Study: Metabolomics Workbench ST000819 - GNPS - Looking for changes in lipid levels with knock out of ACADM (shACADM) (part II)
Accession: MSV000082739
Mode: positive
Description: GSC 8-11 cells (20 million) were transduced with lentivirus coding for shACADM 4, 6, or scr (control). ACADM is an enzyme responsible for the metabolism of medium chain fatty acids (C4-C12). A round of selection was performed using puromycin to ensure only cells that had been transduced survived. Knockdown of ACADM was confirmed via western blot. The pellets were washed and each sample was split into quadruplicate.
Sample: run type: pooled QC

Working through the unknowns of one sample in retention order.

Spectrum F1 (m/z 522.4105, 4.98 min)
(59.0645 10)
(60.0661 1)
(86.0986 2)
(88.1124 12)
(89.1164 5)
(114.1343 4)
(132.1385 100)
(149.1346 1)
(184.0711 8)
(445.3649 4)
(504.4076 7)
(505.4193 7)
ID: Small ions: 132.1385 C7H18NO+, 88.1124 C5H14N+. Ranked ion formulas (unconfirmed): C31H56NO5+ (score 0.25, explains 52%).

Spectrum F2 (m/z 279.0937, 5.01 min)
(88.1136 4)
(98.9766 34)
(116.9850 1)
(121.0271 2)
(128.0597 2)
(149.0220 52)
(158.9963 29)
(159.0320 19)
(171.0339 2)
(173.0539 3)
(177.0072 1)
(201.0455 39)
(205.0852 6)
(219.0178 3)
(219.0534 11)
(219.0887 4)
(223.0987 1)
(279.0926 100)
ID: Ion formula C18H16OP+; adduct and structure open. Some main peaks are unassigned, so the spectrum may be mixed.

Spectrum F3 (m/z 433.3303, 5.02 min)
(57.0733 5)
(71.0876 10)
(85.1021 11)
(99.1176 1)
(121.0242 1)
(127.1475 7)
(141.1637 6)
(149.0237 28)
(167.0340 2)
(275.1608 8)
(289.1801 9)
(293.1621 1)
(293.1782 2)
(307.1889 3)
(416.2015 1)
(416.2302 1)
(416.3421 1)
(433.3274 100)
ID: Small ions: 141.1637 C10H21+, 127.1475 C9H19+, 85.1021 C6H13+.

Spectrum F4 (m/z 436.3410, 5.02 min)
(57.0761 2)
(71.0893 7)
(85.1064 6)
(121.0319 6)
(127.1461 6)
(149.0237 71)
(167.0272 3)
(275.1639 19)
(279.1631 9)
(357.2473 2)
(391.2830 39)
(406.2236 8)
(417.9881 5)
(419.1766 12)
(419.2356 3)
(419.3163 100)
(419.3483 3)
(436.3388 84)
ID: Likely formula C26H42O4 ([M+NH4]+, ion C26H46NO4+). Likely class: Benzene and substituted derivatives. This scan alone may not settle the call.
Assigned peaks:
436.3388 = C26H46NO4+ (precursor)
419.3163 = C26H43O4+ (NH3 lost)
391.2830 = C24H39O4+ (C2H7N lost)
149.0237 = C8H5O3+

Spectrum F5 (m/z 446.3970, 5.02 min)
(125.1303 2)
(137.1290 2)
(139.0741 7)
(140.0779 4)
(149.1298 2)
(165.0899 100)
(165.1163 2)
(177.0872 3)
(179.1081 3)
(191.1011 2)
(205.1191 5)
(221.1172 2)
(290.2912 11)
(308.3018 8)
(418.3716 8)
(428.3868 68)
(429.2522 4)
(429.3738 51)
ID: Losses from the precursor: NH3 to 429.3738, H2O to 428.3868.

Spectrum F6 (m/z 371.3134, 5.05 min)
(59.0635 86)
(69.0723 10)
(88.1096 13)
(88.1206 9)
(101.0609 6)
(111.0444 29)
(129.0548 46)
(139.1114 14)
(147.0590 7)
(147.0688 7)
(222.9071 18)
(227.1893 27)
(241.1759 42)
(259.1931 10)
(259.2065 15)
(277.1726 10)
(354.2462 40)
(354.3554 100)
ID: Tentative composition C22H43O4+. This spectrum alone may not be enough to confirm it.

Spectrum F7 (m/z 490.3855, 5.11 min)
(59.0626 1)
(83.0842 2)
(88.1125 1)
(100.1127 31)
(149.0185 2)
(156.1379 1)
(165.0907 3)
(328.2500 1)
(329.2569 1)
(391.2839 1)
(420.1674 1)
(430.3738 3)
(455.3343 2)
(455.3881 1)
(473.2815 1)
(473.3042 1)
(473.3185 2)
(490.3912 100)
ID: Likely formula C30H51NO4 ([M+H]+, ion C30H52NO4+). This scan alone may not settle the call.
Assigned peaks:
490.3912 = C30H52NO4+ (precursor)
328.2500 = C18H34NO4+
165.0907 = C10H13O2+
100.1127 = C6H14N+

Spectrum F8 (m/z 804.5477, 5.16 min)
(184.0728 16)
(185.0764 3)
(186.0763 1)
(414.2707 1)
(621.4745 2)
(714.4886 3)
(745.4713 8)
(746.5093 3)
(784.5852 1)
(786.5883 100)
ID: Tentative composition C44H80NNaO8P+.

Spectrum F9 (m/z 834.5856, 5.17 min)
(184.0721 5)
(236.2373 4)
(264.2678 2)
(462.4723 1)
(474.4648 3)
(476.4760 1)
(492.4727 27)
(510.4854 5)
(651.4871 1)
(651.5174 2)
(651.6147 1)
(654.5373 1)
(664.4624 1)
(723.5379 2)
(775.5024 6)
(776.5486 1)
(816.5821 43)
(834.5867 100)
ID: Losses from the precursor: H2O to 816.5821, C12H20O10 to 510.4854.

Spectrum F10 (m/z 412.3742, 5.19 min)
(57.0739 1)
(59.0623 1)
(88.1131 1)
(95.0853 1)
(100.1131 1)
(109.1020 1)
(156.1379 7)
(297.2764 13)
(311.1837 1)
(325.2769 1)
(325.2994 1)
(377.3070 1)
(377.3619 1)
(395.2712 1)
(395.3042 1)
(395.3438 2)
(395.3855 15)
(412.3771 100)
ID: Small ions: 109.1020 C8H13+, 100.1131 C6H14N+, 88.1131 C5H14N+.

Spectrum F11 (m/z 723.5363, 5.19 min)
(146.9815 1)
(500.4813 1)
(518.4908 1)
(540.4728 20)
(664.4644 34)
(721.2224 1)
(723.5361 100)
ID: A weak lead: SM 34:2;O2, C39H77N2O6P, [M+Na]+.
Assigned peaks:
723.5361 = C39H77N2NaO6P+ (precursor)
664.4644 = C36H68NNaO6P+ (C3H9N lost)

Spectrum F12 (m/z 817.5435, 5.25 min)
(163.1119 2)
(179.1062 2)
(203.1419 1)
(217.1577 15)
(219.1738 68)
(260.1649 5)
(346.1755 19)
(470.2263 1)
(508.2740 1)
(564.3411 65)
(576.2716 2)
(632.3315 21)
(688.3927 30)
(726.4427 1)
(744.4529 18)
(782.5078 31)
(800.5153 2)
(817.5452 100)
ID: Likely formula C48H69N3O7 ([M+NH4]+, ion C48H73N4O7+). Likely class: Benzene and substituted derivatives.
Structure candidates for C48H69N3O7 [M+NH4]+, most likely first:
12% CC(C)(C)c1cc(Cn2c(=O)n(Cc3cc(C(C)(C)C)c(O)c(C(C)(C)C)c3)c(=O)n(C(O)c3cc(C(C)(C)C)c(O)c(C(C)(C)C)c3)c2=O)cc(C(C)(C)C)c1O (in silico)
4% CC(C)(C)c1cc(Cn2c(=O)n(Cc3cc(C(C)(C)C)c(O)c(C(C)(C)C)c3)c(=O)n(Cc3cc(C(C)(C)C)c(O)c(C(C)(C)CO)c3)c2=O)cc(C(C)(C)C)c1O (in silico)
84% none of these
Assigned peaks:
817.5452 = C48H73N4O7+ (precursor)
782.5078 = C48H68N3O6+ (H2O + NH3 lost)
688.3927 = C40H54N3O7+
632.3315 = C36H46N3O7+
564.3411 = C33H46N3O5+
346.1755 = C18H24N3O4+
260.1649 = C16H22NO2+
219.1738 = C15H23O+

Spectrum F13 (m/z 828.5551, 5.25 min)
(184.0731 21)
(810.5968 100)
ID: Tentative composition C48H79NO8P+.

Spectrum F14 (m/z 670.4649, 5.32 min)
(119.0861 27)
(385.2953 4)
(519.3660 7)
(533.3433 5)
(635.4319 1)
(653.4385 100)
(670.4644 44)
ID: Likely formula C40H60O7 ([M+NH4]+, ion C40H64NO7+).
Structure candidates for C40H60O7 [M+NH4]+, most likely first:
30% CCCCCCCCCCCCCCCCCC(=O)OCC(O)C1OC(c2ccc(C)cc2)OC2COC(c3ccc(C)cc3)OC21
3% CCCCCCCCCCCCCCCCCC(=O)OCC(O)C1OC(c2ccc(C)c(C)c2)OC2COC(c3ccccc3)OC21 (in silico)
3% CCCCCCCCCCCCCCCC(=O)OCC(O)C1OC(c2ccc(CC)cc2)OC2COC(c3ccc(CC)cc3)OC21 (in silico)
64% none of these
Assigned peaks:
670.4644 = C40H64NO7+ (precursor)
653.4385 = C40H61O7+ (NH3 lost)
519.3660 = C31H51O6+
385.2953 = C22H41O5+
119.0861 = C9H11+

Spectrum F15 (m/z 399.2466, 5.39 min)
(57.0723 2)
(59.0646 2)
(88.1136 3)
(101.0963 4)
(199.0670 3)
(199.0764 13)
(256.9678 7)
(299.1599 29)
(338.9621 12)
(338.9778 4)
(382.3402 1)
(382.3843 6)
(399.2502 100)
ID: [M+H]+ of C18H39O7P: Tri(butoxyethyl)phosphate, CCCCOCCOP(=O)(OCCOCCCC)OCCOCCCC, or an isomer much like it.

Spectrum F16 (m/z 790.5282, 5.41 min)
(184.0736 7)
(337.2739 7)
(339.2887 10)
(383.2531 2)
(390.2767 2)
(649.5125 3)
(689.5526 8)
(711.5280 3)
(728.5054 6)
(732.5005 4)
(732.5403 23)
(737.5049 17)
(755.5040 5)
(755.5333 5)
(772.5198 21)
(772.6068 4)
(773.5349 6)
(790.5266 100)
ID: Losses from the precursor: H2O to 772.5198, C2H8NO4P to 649.5125.

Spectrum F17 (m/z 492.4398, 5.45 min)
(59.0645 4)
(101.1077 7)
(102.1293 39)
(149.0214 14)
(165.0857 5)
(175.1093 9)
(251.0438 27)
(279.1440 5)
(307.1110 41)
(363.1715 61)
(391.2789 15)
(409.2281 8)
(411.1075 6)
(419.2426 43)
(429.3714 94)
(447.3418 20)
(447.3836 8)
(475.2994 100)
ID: Tentative composition C31H58NO3+. This scan alone may not settle the call. Some main peaks are unassigned, so the spectrum may be mixed.

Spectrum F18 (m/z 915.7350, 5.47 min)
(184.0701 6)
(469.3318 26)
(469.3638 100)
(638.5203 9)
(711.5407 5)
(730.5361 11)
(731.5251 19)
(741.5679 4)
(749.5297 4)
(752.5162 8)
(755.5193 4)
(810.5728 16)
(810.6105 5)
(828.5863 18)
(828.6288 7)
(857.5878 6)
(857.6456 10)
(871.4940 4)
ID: Tentative composition C58H100NaO6+.
Assigned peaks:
731.5251 = C45H72NaO6+
469.3638 = C29H50NaO3+

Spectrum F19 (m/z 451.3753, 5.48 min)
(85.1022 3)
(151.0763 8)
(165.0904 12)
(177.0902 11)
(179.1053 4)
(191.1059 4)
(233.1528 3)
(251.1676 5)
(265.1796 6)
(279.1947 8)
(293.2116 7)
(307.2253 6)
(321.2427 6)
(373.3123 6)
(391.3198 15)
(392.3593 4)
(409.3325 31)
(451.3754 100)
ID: Losses from the precursor: C3H6 to 409.3325. Ranked ion formulas (unconfirmed): C28H51O4+ (score 0.83, explains 84%). The first would be C28H50O4 as [M+H]+. Assuming C28H51O4+: peaks explained: 409.3325 C25H45O4+, 391.3198 C25H43O3+, 373.3123 C25H41O2+, 321.2427 C20H33O3+, 307.2253 C19H31O3+, 293.2116 C18H29O3+, 279.1947 C17H27O3+, 265.1796 C16H25O3+, 233.1528 C15H21O2+, 191.1059 C12H15O2+, 177.0902 C11H13O2+, 165.0904 C10H13O2+, 151.0763 C9H11O2+, 85.1022 C6H13+.

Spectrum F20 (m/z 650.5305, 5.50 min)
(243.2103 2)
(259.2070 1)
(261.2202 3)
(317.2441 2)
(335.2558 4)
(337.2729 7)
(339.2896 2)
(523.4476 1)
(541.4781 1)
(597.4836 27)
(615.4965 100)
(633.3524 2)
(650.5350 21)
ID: Likely formula C39H68O6 ([M+NH4]+, ion C39H72NO6+). Likely class: Glycerolipids.
Assigned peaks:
650.5350 = C39H72NO6+ (precursor)
615.4965 = C39H67O5+ (H2O + NH3 lost)
597.4836 = C39H65O4+ (2 H2O + NH3 lost)
337.2729 = C21H37O3+

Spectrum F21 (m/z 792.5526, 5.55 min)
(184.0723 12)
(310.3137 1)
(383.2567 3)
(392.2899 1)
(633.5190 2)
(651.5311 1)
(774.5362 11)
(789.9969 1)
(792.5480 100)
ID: Tentative composition C45H79NO8P+. Likely class: Glycerophospholipids.
Assigned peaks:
792.5480 = C45H79NO8P+ (precursor)
392.2899 = C20H43NO4P+
184.0723 = C5H15NO4P+

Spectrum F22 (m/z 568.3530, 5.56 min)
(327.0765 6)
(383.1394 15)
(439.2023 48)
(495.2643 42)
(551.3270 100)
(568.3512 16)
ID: Likely formula C34H47O4P ([M+NH4]+, ion C34H51NO4P+).
Structure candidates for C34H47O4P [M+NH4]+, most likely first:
22% bis(2,4-ditert-butylphenyl) phenyl phosphate, CC(C)(C)c1ccc(OP(=O)(Oc2ccccc2)Oc2ccc(C(C)(C)C)cc2C(C)(C)C)c(C(C)(C)C)c1
12% CC(C)(C)c1ccc(OP(=O)(Oc2ccc(C(C)(C)C)cc2)Oc2ccc(C(C)(C)C)cc2C(C)(C)C)cc1 (in silico)
66% none of these
Assigned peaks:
568.3512 = C34H51NO4P+ (precursor)
551.3270 = C34H48O4P+ (NH3 lost)
495.2643 = C30H40O4P+ (C4H11N lost)
439.2023 = C26H32O4P+
383.1394 = C22H24O4P+
327.0765 = C18H16O4P+

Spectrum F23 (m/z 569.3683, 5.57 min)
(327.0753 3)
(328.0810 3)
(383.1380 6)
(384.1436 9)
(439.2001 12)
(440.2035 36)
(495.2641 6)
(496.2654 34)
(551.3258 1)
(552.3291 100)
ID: Ranked ion formulas (unconfirmed): C31H53O9+ (score 0.10, explains 71%).

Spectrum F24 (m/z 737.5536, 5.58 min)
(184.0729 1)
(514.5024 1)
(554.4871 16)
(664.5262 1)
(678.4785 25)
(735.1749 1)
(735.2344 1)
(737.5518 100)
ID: Ion formula C40H79N2NaO6P+; adduct and structure open. This scan alone may not settle the call.

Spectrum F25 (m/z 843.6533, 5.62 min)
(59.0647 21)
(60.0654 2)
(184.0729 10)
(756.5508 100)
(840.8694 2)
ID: Tentative composition C47H92N2O8P+. Likely class: Glycerophospholipids.
Assigned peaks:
756.5508 = C42H79NO8P+ (C5H13N lost)
184.0729 = C5H15NO4P+
